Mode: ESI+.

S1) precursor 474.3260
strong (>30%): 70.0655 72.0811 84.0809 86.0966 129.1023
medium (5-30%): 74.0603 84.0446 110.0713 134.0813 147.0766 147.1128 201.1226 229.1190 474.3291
Tentative composition C22H44N5O6+. Estimated probability 0.58. Elutes at 35 s.
Annotated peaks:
  474.3291 precursor
  229.1190 C10H17N2O4+
  147.1128 C6H15N2O2+
  147.0766 C5H11N2O3+
  134.0813 C5H12NO3+
  110.0713 C5H8N3+
  86.0966 C5H12N+
  84.0809 C5H10N+
  84.0446 C4H6NO+
  74.0603 C3H8NO+
  72.0811 C4H10N+
  70.0655 C4H8N+

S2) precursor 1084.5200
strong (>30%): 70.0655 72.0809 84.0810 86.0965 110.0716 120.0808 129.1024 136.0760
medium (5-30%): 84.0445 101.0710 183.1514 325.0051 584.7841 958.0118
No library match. No formula scored well. Fragments with one fitting formula: 136.0760 C8H10NO+, 120.0808 C8H10N+, 110.0716 C5H8N3+, 101.0710 C4H9N2O+, 86.0965 C5H12N+, 84.0810 C5H10N+, 84.0445 C4H6NO+, 72.0809 C4H10N+, 70.0655 C4H8N+. Elutes at 284 s.

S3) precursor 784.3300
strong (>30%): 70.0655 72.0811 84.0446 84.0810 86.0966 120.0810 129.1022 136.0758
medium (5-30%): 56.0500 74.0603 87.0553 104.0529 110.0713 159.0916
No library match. No formula scored well. Fragments with one fitting formula: 159.0916 C10H11N2+, 136.0758 C8H10NO+, 120.0810 C8H10N+, 110.0713 C5H8N3+, 87.0553 C3H7N2O+, 86.0966 C5H12N+, 84.0810 C5H10N+, 84.0446 C4H6NO+, 74.0603 C3H8NO+, 72.0811 C4H10N+, 70.0655 C4H8N+, 56.0500 C3H6N+. Elutes at 298 s.

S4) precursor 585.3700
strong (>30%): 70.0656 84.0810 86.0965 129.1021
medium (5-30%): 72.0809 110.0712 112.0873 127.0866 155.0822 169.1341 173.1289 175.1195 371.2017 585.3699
Likely formula C26H48N8O7 ([M+H]+, ion C26H49N8O7+). A better scan would help confirm this. Estimated probability 0.87. Elutes at 46 s.
Annotated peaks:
  585.3699 precursor
  371.2017 C10H27N8O7+
  175.1195 C6H15N4O2+
  173.1289 C8H17N2O2+
  169.1341 C9H17N2O+
  155.0822 C7H11N2O2+
  127.0866 C6H11N2O+
  112.0873 C5H10N3+
  110.0712 C5H8N3+
  86.0965 C5H12N+
  84.0810 C5H10N+
  72.0809 C4H10N+
  70.0656 C4H8N+

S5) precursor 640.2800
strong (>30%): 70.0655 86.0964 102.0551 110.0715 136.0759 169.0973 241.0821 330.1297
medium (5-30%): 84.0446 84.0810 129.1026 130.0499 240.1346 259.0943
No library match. No formula scored well. Fragments with one fitting formula: 169.0973 C8H13N2O2+, 136.0759 C8H10NO+, 130.0499 C5H8NO3+, 110.0715 C5H8N3+, 102.0551 C4H8NO2+, 86.0964 C5H12N+, 84.0810 C5H10N+, 84.0446 C4H6NO+, 70.0655 C4H8N+. Elutes at 133 s.

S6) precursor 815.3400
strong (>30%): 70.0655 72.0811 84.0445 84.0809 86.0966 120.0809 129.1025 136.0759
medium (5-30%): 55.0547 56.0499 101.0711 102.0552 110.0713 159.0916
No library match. No formula scored well. Fragments with one fitting formula: 159.0916 C10H11N2+, 136.0759 C8H10NO+, 120.0809 C8H10N+, 110.0713 C5H8N3+, 102.0552 C4H8NO2+, 101.0711 C4H9N2O+, 86.0966 C5H12N+, 84.0809 C5H10N+, 84.0445 C4H6NO+, 72.0811 C4H10N+, 70.0655 C4H8N+, 56.0499 C3H6N+, 55.0547 C4H7+. Elutes at 306 s.

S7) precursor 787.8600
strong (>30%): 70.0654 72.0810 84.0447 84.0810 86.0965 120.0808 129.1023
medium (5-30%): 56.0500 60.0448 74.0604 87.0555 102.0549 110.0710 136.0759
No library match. No formula scored well. Fragments with one fitting formula: 136.0759 C8H10NO+, 120.0808 C8H10N+, 110.0710 C5H8N3+, 102.0549 C4H8NO2+, 87.0555 C3H7N2O+, 86.0965 C5H12N+, 84.0810 C5H10N+, 84.0447 C4H6NO+, 74.0604 C3H8NO+, 72.0810 C4H10N+, 70.0654 C4H8N+, 60.0448 C2H6NO+, 56.0500 C3H6N+. Elutes at 308 s.

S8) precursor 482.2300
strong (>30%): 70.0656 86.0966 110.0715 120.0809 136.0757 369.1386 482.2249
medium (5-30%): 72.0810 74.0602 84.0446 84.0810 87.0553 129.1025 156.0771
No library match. Ranked ion formulas (unconfirmed): C21H37N3NaO6S+ (score 0.11, explains 94%). Fragments with one fitting formula: 156.0771 C6H10N3O2+, 136.0757 C8H10NO+, 120.0809 C8H10N+, 110.0715 C5H8N3+, 87.0553 C3H7N2O+, 86.0966 C5H12N+, 84.0810 C5H10N+, 84.0446 C4H6NO+, 74.0602 C3H8NO+, 72.0810 C4H10N+, 70.0656 C4H8N+. Elutes at 59 s.

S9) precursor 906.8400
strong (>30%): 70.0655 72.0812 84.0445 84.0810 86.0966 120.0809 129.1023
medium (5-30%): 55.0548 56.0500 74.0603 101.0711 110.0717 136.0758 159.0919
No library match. No formula scored well. Fragments with one fitting formula: 159.0919 C10H11N2+, 136.0758 C8H10NO+, 120.0809 C8H10N+, 101.0711 C4H9N2O+, 86.0966 C5H12N+, 84.0810 C5H10N+, 84.0445 C4H6NO+, 74.0603 C3H8NO+, 72.0812 C4H10N+, 70.0655 C4H8N+, 56.0500 C3H6N+, 55.0548 C4H7+. Elutes at 292 s.

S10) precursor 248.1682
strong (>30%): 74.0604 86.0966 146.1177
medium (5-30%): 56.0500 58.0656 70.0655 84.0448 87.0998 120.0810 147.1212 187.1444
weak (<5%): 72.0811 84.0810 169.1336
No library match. Ranked ion formulas (unconfirmed): C12H26NO2S+ (score 0.60, explains 68%). If right, neutral C12H25NO2S, [M+H]+. Under C12H26NO2S+: fragments: 146.1177 C7H16NO2+, 120.0810 C8H10N+, 86.0966 C5H12N+, 84.0810 C5H10N+, 84.0448 C4H6NO+, 74.0604 C3H8NO+, 72.0811 C4H10N+, 70.0655 C4H8N+, 58.0656 C3H8N+, 56.0500 C3H6N+. Elutes at 115 s.

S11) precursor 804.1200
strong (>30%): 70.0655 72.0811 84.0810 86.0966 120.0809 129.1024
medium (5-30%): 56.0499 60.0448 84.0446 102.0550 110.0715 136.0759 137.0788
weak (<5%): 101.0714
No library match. No formula scored well. Fragments with one fitting formula: 136.0759 C8H10NO+, 120.0809 C8H10N+, 110.0715 C5H8N3+, 102.0550 C4H8NO2+, 86.0966 C5H12N+, 84.0810 C5H10N+, 84.0446 C4H6NO+, 72.0811 C4H10N+, 70.0655 C4H8N+, 60.0448 C2H6NO+, 56.0499 C3H6N+. Elutes at 289 s.

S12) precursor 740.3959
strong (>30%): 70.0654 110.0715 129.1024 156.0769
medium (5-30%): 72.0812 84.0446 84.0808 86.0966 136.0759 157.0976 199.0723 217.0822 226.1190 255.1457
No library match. No formula scored well. Fragments with one fitting formula: 157.0976 C7H13N2O2+, 156.0769 C6H10N3O2+, 136.0759 C8H10NO+, 110.0715 C5H8N3+, 86.0966 C5H12N+, 84.0808 C5H10N+, 84.0446 C4H6NO+, 72.0812 C4H10N+, 70.0654 C4H8N+. Elutes at 131 s.

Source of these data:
Sample origin: Mus musculus
Instrument: Q Exactive
Extract: methanol-water (1:1)
Material: duodenum
Method: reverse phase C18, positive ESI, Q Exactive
Study: ABX 3D Mouse Plates 1-16
Accession: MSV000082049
